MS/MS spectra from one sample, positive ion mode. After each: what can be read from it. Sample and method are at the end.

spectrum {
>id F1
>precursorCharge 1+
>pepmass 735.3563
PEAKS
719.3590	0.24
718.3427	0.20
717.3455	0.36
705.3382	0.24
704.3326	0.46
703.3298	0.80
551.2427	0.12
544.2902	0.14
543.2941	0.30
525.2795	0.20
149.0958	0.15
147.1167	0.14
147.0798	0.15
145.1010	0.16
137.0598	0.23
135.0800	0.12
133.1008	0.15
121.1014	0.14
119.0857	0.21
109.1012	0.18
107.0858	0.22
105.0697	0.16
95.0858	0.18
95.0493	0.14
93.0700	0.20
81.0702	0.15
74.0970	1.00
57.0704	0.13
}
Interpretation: Losses from the precursor: H2O to 717.3455, CH4O to 703.3298. Low-mass fragments fit 149.0958 C10H13O+, 137.0598 C8H9O2+, 119.0857 C9H11+, 109.1012 C8H13+, 107.0858 C8H11+, 105.0697 C8H9+, 95.0858 C7H11+, 95.0493 C6H7O+, 93.0700 C7H9+, 81.0702 C6H9+, 57.0704 C4H9+. No formula scored well. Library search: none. Elutes at 346 s.

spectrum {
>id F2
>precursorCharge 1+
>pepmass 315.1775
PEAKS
315.1773	1.00 [precursor]
299.2003	0.02
272.2088	0.02
271.2054	0.10
257.1730	0.04 [C12H26NaO4+ (loss of C2H2O2)]
253.1949	0.06
243.2108	0.03
215.1429	0.06
211.1480	0.05
209.1158	0.01 [C10H18NaO3+]
197.1322	0.04
189.1275	0.02 [C13H17O+]
163.1117	0.03 [C11H15O+]
159.1171	0.01
155.0856	0.03 [C12H11+]
149.0962	0.03 [C10H13O+]
147.1169	0.02
147.0802	0.01 [C10H11O+]
145.1011	0.01
133.1011	0.03
123.1169	0.06
121.1012	0.03
109.1014	0.03 [C8H13+]
107.0860	0.02 [C8H11+]
105.0700	0.02 [C8H9+]
95.0859	0.02 [C7H11+]
93.0705	0.02 [C7H9+]
81.0704	0.02 [C6H9+]
}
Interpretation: Ion C14H28NaO6+, likely [M+Na]+ of C14H28O6; structure open. Another ion of the same compound would help confirm this. Elutes at 350 s.

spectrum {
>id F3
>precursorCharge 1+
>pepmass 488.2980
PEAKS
488.2975	1.00 [precursor]
472.2869	0.01
471.2914	0.05
470.2868	0.12 [C26H41NNaO5+ (loss of H2O)]
452.2728	0.02
414.2692	0.04
413.2658	0.15 [C24H38NaO4+ (loss of C2H5NO2)]
395.2552	0.01 [C24H36NaO3+ (loss of C2H7NO3)]
147.1163	0.01
145.1012	0.01
137.0592	0.01 [C8H9O2+]
135.1166	0.01
135.0805	0.01 [C9H11O+]
133.1008	0.01
123.0805	0.01 [C8H11O+]
122.0690	0.01
121.1013	0.01
119.0859	0.01 [C9H11+]
109.1014	0.01 [C8H13+]
107.0858	0.02 [C8H11+]
105.0700	0.01 [C8H9+]
98.0216	0.01 [C2H5NNaO2+]
95.0858	0.02 [C7H11+]
93.0704	0.01 [C7H9+]
81.0704	0.02 [C6H9+]
74.0970	0.03 [C4H12N+]
69.0706	0.01 [C5H9+]
67.0548	0.01 [C5H7+]
}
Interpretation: Likely glycocholic acid, CC(CCC(=O)NCC(=O)O)C1CCC2C3C(O)CC4CC(O)CCC4(C)C3CC(O)C12C or a close isomer (C26H43NO6, [M+Na]+). Class: Steroids and steroid derivatives. Elutes at 348 s.

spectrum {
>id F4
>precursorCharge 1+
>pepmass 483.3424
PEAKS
430.2937	0.18
413.2886	0.35
412.2844	1.00 [C26H38NO3+ (loss of H9NO3)]
337.2529	0.52 [C24H33O+]
319.2417	0.31 [C24H31+]
227.1428	0.22 [C16H19O+]
209.1328	0.25 [C16H17+]
199.1477	0.19 [C15H19+]
183.1170	0.17 [C14H15+]
173.1325	0.17 [C13H17+]
159.1170	0.26
158.0813	0.19 [C7H12NO3+]
147.1165	0.19
145.1012	0.24
135.1168	0.20
133.1012	0.27
121.1012	0.33
119.0857	0.23 [C9H11+]
109.1013	0.27 [C8H13+]
107.0858	0.40 [C8H11+]
105.0702	0.24 [C8H9+]
95.0860	0.44 [C7H11+]
93.0704	0.35 [C7H9+]
81.0705	0.45 [C6H9+]
76.0399	0.30 [C2H6NO2+]
74.0971	0.86 [C4H12N+]
71.0498	0.17 [C4H7O+]
67.0549	0.27 [C5H7+]
}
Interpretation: Likely glycohyocholic acid, CC(CCC(=O)NCC(=O)O)C1CCC2C3C(O)C(O)C4CC(O)CCC4(C)C3CCC12C or a close isomer (C26H43NO6, [M+NH4]+). Class: Steroids and steroid derivatives. Elutes at 348 s.
Ranked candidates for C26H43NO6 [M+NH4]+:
glycohyocholic acid, CC(CCC(=O)NCC(=O)O)C1CCC2C3C(O)C(O)C4CC(O)CCC4(C)C3CCC12C (0.20)
glycocholic acid, CC(CCC(=O)NCC(=O)O)C1CCC2C3C(O)CC4CC(O)CCC4(C)C3CC(O)C12C (0.10)
CC(CCC(=O)NCC(=O)O)C1CCC2C3(O)CCC4CC(O)CCC4(C)C3CC(O)C12C (0.09)
CC(CCC(=O)NCC(=O)O)C1CCC2C3CC(O)C4CC(O)CCC4(C)C3CC(O)C12C (0.03)
not listed (0.58)

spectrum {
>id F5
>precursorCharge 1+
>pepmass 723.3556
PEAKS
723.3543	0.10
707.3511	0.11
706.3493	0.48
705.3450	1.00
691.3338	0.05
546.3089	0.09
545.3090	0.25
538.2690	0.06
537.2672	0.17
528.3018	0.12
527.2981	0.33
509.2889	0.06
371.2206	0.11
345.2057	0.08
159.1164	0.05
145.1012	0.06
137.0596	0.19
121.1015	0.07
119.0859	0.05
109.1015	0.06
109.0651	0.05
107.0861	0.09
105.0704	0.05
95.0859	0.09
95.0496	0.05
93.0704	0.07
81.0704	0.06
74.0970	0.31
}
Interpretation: Losses from the precursor: H2O to 705.3450. Low-mass fragments fit 119.0859 C9H11+, 109.1015 C8H13+, 109.0651 C7H9O+, 107.0861 C8H11+, 105.0704 C8H9+, 95.0859 C7H11+, 95.0496 C6H7O+, 93.0704 C7H9+, 81.0704 C6H9+. No formula scored well. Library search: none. Elutes at 351 s.

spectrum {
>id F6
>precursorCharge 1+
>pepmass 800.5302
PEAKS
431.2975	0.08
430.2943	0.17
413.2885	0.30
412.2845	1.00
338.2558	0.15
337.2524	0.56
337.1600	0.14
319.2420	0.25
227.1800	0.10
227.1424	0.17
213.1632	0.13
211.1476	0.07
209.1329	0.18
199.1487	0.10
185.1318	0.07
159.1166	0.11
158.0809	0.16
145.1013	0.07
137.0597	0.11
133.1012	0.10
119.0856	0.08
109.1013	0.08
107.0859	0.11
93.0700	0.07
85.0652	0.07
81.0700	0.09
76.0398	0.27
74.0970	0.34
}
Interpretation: Low-mass fragments fit 158.0809 C7H12NO3+, 119.0856 C9H11+, 109.1013 C8H13+, 107.0859 C8H11+, 93.0700 C7H9+, 85.0652 C5H9O+, 81.0700 C6H9+, 76.0398 C2H6NO2+. No formula scored well. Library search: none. Elutes at 349 s.

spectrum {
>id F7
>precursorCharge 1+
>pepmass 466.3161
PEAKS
412.2855	0.10 [C26H38NO3+ (loss of 3 H2O)]
337.2525	0.10 [C24H33O+]
319.2406	0.08
211.1479	0.08 [C16H19+]
209.1334	0.08 [C16H17+]
173.1324	0.08 [C13H17+]
171.1169	0.09 [C13H15+]
159.1165	0.15
149.0962	0.08 [C10H13O+]
147.1166	0.10
145.1014	0.11
135.1169	0.09
133.1011	0.12
123.0808	0.08 [C8H11O+]
121.1013	0.13
119.0856	0.13 [C9H11+]
109.1014	0.13 [C8H13+]
107.0857	0.19 [C8H11+]
105.0699	0.10 [C8H9+]
95.0860	0.20 [C7H11+]
93.0702	0.13 [C7H9+]
81.0704	0.15 [C6H9+]
79.0547	0.08 [C6H7+]
76.0400	0.12 [C2H6NO2+]
74.0970	1.00 [C4H12N+]
69.0706	0.08 [C5H9+]
67.0548	0.10 [C5H7+]
57.0705	0.11 [C4H9+]
}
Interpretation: Likely glycocholic acid, CC(CCC(=O)NCC(=O)O)C1CCC2C3C(O)CC4CC(O)CCC4(C)C3CC(O)C12C or a close isomer (C26H43NO6, [M+H]+). Class: Steroids and steroid derivatives. Elutes at 345 s.

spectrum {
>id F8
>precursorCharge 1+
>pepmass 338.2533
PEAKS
338.2552	0.08 [precursor]
320.2437	0.08 [C16H34NO5+ (loss of H2O)]
210.1360	0.12
209.1317	0.07
189.0901	0.07
175.0746	0.07
159.1163	0.08
147.1012	0.06 [C7H15O3+]
145.1006	0.07
137.0597	1.00 [C8H9O2+]
135.1164	0.06
133.1012	0.10
123.1167	0.07
121.1011	0.09
119.0853	0.08 [C9H11+]
109.1018	0.13 [C8H13+]
107.0856	0.11 [C8H11+]
105.0697	0.07 [C8H9+]
103.0392	0.09 [C4H7O3+]
95.0860	0.17 [C7H11+]
93.0705	0.10 [C7H9+]
89.0599	0.09 [C4H9O2+]
87.0442	0.08 [C4H7O2+]
81.0705	0.14 [C6H9+]
74.0971	0.18 [C4H12N+]
69.0703	0.09 [C5H9+]
67.0547	0.09 [C5H7+]
59.0499	0.10 [C3H7O+]
}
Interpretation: Best ion formula, uncertain: C16H36NO6+. Elutes at 350 s.

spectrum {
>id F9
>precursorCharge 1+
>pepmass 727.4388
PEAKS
376.2170	0.26
375.2136	1.00 [C20H32NaO5+]
358.2067	0.06
357.2031	0.23 [C20H30NaO4+]
}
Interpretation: Best ion formula, uncertain: C40H64NaO10+. Elutes at 348 s.

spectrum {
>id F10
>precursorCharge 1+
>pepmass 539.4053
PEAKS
353.2303	0.17
227.0888	0.06
211.0940	0.05
173.1320	0.05 [C13H17+]
159.1166	0.04
150.1124	0.04 [C6H16NO3+]
149.0958	0.05 [C10H13O+]
147.1170	0.06
145.1010	0.06
137.0599	0.07 [C8H9O2+]
135.0799	0.04 [C9H11O+]
133.1014	0.06
132.1017	0.05 [C6H14NO2+]
121.1012	0.06
119.0857	0.07 [C9H11+]
109.1016	0.07 [C8H13+]
109.0649	0.04 [C7H9O+]
107.0858	0.09 [C8H11+]
105.0700	0.05 [C8H9+]
95.0860	0.10 [C7H11+]
95.0493	0.04 [C6H7O+]
93.0701	0.08 [C7H9+]
83.0495	0.04 [C5H7O+]
81.0705	0.09 [C6H9+]
75.1003	0.06
74.0970	1.00 [C4H12N+]
69.0704	0.04 [C5H9+]
57.0706	0.11 [C4H9+]
}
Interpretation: Best ion formula, uncertain: C30H55N2O6+. The call may need more than this one scan. Elutes at 350 s.

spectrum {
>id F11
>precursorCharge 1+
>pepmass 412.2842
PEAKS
412.2843	0.45 [precursor]
338.2555	0.22
337.2523	0.75 [C24H33O+ (loss of C2H5NO2)]
319.2419	0.52 [C24H31+ (loss of C2H7NO3)]
227.1796	0.23 [C17H23+]
227.1433	0.36 [C16H19O+]
225.1636	0.20 [C17H21+]
213.1637	0.35 [C16H21+]
211.1481	0.25 [C16H19+]
209.1324	0.51 [C16H17+]
199.1481	0.31 [C15H19+]
185.1325	0.19 [C14H17+]
171.1168	0.18 [C13H15+]
159.1169	0.29
158.0812	0.42 [C7H12NO3+]
157.1012	0.20 [C12H13+]
147.1168	0.19
145.1012	0.23
133.1012	0.23
121.1014	0.17
119.0857	0.22 [C9H11+]
109.1015	0.18 [C8H13+]
107.0858	0.32 [C8H11+]
105.0702	0.22 [C8H9+]
95.0860	0.24 [C7H11+]
93.0703	0.20 [C7H9+]
81.0704	0.27 [C6H9+]
76.0399	1.00 [C2H6NO2+]
}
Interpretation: Ion C26H38NO3+, likely [M+H-2H2O]+ of C26H41NO5; structure open. Class: Steroids and steroid derivatives. Elutes at 349 s.

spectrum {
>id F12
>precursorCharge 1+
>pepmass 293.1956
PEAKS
163.0964	0.17 [C7H15O4+]
147.1017	0.09 [C7H15O3+]
129.1275	0.06 [C8H17O+]
107.0706	0.05 [C4H11O3+]
104.0426	0.05
103.0756	0.31 [C5H11O2+]
103.0393	1.00 [C4H7O3+]
89.0601	0.62 [C4H9O2+]
87.0445	0.58 [C4H7O2+]
86.1050	0.05
85.1017	0.64 [C6H13+]
77.0602	0.12 [C3H9O2+]
73.0654	0.04 [C4H9O+]
69.0705	0.08 [C5H9+]
59.0498	0.63 [C3H7O+]
57.0705	0.11 [C4H9+]
}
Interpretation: Ion C14H29O6+, likely [M+H]+ of C14H28O6; structure open. Elutes at 350 s.

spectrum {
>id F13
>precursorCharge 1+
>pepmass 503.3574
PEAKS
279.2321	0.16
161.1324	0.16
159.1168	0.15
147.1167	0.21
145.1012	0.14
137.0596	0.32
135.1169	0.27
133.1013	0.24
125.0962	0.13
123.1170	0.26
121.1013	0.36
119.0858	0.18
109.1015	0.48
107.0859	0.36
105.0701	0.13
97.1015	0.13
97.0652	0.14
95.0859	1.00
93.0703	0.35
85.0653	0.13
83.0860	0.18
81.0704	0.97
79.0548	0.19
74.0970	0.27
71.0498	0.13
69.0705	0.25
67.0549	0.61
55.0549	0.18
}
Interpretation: Low-mass fragments fit 161.1324 C12H17+, 125.0962 C8H13O+, 119.0858 C9H11+, 109.1015 C8H13+, 107.0859 C8H11+, 105.0701 C8H9+, 97.1015 C7H13+, 97.0652 C6H9O+, 95.0859 C7H11+, 93.0703 C7H9+, 85.0653 C5H9O+, 83.0860 C6H11+, 81.0704 C6H9+, 79.0548 C6H7+. No formula scored well. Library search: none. Elutes at 349 s.

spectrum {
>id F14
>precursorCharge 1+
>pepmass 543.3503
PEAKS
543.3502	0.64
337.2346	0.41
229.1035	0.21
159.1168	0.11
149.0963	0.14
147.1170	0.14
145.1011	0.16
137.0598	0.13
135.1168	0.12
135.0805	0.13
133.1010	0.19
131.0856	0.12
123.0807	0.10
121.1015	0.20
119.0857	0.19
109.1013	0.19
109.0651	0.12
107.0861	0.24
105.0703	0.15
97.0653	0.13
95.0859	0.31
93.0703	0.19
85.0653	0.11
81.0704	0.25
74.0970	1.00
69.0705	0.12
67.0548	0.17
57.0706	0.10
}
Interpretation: Low-mass fragments fit 149.0963 C10H13O+, 137.0598 C8H9O2+, 135.0805 C9H11O+, 123.0807 C8H11O+, 119.0857 C9H11+, 109.1013 C8H13+, 109.0651 C7H9O+, 107.0861 C8H11+, 105.0703 C8H9+, 97.0653 C6H9O+, 95.0859 C7H11+, 93.0703 C7H9+, 85.0653 C5H9O+, 81.0704 C6H9+. No formula scored well. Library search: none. Elutes at 344 s.

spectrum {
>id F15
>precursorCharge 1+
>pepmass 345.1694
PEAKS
345.1687	1.00 [precursor]
299.1639	0.08 [C19H23O3+ (loss of CH2O2)]
285.1447	0.08
284.1404	0.27 [C18H20O3+•]
283.1688	0.05 [C19H23O2+ (loss of CH2O3)]
253.1584	0.09 [C18H21O+ (loss of C2H4O4)]
197.0959	0.04 [C14H13O+]
195.1008	0.09 [C11H15O3+]
165.0907	0.07 [C10H13O2+]
161.0958	0.04 [C11H13O+]
159.1169	0.07
149.0961	0.20 [C10H13O+]
147.1166	0.04
147.0802	0.07 [C10H11O+]
145.1012	0.05
135.0804	0.06 [C9H11O+]
133.1011	0.05
121.1013	0.17
119.0857	0.10 [C9H11+]
109.1016	0.05 [C8H13+]
107.0858	0.11 [C8H11+]
105.0699	0.08 [C8H9+]
95.0859	0.13 [C7H11+]
95.0496	0.04 [C6H7O+]
93.0704	0.10 [C7H9+]
81.0705	0.09 [C6H9+]
74.0969	0.08
69.0704	0.04 [C5H9+]
}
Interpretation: Ion C20H25O5+, likely [M+H]+ of C20H24O5; structure open. Elutes at 345 s.
Ranked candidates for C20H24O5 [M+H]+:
Eriocalyxin A, CC1C(=O)C23CC1CCC2C1(COC3=O)C(=O)C=CC(C)(C)C1C=O (0.15)
not listed (0.85)

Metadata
Source given for the study: environmental samples
Instrument: Q Exactive HF
Preparation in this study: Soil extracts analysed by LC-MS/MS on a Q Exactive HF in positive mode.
Method: positive mode LC-MS/MS, Q Exactive HF
Material: forest soil
Setting: forest
Dataset: Tuebingen Forest Soil Meta-Metabolome
